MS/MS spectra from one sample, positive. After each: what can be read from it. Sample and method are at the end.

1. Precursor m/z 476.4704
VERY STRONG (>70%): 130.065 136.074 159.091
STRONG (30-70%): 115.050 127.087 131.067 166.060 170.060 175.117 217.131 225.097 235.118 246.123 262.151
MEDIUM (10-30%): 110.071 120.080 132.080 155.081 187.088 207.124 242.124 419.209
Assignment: By mass alone: 130.065 C9H8N+, 127.087 C6H11N2O+. Observed at 4.8 min.

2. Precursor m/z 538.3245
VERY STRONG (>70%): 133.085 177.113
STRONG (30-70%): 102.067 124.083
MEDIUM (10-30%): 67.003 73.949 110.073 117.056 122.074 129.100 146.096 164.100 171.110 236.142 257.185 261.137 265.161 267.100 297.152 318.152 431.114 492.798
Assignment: By mass alone: 146.096 C10H12N+. Observed at 4.9 min.

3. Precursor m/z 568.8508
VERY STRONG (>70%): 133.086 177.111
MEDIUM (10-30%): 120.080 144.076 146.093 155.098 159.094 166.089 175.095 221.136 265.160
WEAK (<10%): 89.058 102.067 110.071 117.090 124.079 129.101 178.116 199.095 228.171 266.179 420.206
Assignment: By mass alone: 89.058 C4H9O2+. Observed at 4.9 min.

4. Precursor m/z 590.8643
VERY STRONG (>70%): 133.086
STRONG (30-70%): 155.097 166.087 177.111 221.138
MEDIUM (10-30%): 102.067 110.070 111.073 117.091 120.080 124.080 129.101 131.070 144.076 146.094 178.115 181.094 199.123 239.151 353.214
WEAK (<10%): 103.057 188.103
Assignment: By mass alone: 117.091 C6H13O2+. Observed at 5.0 min.

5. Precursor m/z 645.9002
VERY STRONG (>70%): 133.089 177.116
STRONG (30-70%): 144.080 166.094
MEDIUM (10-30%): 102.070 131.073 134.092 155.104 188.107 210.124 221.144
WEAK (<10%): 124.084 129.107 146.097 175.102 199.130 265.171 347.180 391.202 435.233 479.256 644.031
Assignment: By mass alone: 146.097 C10H12N+, 144.080 C10H10N+. Observed at 5.1 min.

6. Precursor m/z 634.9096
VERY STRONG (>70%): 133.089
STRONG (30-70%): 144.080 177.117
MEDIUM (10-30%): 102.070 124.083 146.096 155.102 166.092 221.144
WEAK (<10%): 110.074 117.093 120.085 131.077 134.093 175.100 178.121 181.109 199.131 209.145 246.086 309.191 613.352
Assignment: By mass alone: 146.096 C10H12N+, 144.080 C10H10N+. Observed at 5.1 min.

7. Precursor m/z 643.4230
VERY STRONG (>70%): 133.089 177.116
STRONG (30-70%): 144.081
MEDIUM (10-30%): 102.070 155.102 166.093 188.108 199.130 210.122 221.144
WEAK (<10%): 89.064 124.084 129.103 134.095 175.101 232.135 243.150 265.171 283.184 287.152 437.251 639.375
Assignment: By mass alone: 144.081 C10H10N+. Observed at 5.1 min.

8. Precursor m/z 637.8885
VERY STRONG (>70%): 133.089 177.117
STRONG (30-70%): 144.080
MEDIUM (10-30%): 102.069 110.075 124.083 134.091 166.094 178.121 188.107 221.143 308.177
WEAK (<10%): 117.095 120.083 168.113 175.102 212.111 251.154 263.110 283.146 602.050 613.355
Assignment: By mass alone: 144.080 C10H10N+. Observed at 5.1 min.

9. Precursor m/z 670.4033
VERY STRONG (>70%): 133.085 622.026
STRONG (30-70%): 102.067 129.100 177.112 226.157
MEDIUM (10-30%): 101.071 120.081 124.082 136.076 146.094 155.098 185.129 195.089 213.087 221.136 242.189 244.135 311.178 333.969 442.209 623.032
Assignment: By mass alone: 136.076 C8H10NO+, 101.071 C4H9N2O+. Observed at 5.2 min.

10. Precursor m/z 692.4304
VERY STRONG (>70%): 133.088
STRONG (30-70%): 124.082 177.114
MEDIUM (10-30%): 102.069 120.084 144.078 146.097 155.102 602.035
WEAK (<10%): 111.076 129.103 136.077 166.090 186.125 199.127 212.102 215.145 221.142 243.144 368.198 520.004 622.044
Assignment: By mass alone: 146.097 C10H12N+. Observed at 5.2 min.

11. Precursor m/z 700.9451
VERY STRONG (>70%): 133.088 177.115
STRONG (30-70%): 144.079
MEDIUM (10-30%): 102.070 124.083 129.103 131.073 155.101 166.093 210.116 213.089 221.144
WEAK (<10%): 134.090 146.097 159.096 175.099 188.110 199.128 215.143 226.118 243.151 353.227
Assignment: By mass alone: 146.097 C10H12N+. Observed at 5.2 min.

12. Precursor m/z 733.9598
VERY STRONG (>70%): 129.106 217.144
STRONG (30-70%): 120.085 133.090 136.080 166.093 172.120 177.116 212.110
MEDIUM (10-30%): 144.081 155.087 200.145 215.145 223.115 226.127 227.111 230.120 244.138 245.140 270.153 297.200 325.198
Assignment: By mass alone: 144.081 C10H10N+. Observed at 5.3 min.

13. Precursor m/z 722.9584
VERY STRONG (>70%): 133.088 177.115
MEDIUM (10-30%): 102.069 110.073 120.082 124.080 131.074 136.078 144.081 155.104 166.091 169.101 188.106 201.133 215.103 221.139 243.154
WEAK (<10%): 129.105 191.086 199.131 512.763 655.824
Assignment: By mass alone: 169.101 C13H13+, 144.081 C10H10N+. Observed at 5.3 min.

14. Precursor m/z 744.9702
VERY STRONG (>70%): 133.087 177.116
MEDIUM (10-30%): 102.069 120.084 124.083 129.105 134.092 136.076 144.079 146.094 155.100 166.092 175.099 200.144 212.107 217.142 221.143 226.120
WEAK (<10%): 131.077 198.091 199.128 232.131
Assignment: By mass alone: 136.076 C8H10NO+. Observed at 5.3 min.

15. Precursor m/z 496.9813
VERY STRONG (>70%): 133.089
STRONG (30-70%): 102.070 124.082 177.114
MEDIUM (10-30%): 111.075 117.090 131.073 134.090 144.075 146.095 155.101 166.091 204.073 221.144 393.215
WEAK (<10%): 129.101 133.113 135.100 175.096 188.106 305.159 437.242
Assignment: By mass alone: 144.075 C5H10N3O2+, 135.100 C6H15O3+. Observed at 5.3 min.

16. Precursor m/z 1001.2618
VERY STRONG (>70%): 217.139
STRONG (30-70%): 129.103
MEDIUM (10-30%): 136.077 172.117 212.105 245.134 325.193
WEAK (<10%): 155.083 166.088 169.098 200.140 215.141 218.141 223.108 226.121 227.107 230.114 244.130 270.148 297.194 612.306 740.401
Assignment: By mass alone: 172.117 C6H14N5O+. Observed at 5.3 min.

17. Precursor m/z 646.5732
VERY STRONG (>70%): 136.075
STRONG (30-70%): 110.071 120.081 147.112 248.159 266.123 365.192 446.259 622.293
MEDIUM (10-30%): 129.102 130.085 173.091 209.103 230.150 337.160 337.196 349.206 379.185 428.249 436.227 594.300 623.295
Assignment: No confident match or formula. Observed at 5.5 min.

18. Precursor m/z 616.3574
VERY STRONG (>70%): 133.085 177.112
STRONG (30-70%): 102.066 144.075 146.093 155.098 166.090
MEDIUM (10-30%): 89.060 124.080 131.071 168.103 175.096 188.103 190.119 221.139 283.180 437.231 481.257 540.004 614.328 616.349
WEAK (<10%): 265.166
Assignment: By mass alone: 144.075 C5H10N3O2+, 89.060 C4H9O2+. Observed at 5.6 min.

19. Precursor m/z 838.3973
VERY STRONG (>70%): 245.096 344.162
STRONG (30-70%): 120.080 129.102 413.185
MEDIUM (10-30%): 104.052 [C4H10NS+] 110.069 169.130 217.085 247.090 279.173 298.137 301.138 316.168 317.167 345.164 346.166 431.196 463.222 542.227
WEAK (<10%): 277.115 504.266
Assignment: Ion formula probably C38H60N7O12S+. Observed at 5.9 min.

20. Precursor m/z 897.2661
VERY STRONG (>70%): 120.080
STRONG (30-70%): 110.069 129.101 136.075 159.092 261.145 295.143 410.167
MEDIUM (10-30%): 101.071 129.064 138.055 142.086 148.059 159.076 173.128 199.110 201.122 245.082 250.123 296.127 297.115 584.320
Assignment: By mass alone: 138.055 C7H8NO2+, 101.071 C4H9N2O+. Observed at 6.2 min.

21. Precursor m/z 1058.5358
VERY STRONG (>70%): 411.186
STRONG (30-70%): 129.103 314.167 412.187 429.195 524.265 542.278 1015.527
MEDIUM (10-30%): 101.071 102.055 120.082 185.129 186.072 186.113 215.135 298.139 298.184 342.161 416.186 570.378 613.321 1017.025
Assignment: Losses from the precursor: HNCO to 1015.527. By mass alone: 102.055 C4H8NO2+, 101.071 C4H9N2O+. Observed at 6.3 min.

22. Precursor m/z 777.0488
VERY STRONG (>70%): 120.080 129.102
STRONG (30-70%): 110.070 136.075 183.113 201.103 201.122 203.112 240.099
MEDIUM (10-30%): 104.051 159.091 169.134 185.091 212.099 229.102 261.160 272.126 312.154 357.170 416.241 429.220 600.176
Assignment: By mass alone: 169.134 C9H17N2O+. Observed at 6.3 min.

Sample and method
Source: Homo sapiens
Mass spectrometer: maXis
Sample: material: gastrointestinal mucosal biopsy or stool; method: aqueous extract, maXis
Dataset: Human dataset
